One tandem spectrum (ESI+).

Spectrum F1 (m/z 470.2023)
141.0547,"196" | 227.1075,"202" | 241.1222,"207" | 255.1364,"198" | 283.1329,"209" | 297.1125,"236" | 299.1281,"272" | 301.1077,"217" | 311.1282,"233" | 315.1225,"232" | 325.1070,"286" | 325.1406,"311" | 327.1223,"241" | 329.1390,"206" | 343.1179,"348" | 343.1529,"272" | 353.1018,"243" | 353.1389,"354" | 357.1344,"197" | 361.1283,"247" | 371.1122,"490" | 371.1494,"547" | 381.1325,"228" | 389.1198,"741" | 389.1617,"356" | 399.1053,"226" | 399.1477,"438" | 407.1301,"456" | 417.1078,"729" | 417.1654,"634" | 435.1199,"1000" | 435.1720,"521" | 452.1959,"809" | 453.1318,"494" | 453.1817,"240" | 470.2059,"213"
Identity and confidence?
C22H32NO10+; most likely C22H28O10 as [M+NH4]+. No structure assigned. Retention 3.8 min.

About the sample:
Source given for the study: environmental samples
Instrument: Q Exactive
Study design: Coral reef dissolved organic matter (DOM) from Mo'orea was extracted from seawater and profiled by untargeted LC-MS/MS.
Material: seawater DOM (PPL extract)
Method: Q Exactive LC-MS/MS, PPL extract
Setting: coral reef, Mo'orea
Study: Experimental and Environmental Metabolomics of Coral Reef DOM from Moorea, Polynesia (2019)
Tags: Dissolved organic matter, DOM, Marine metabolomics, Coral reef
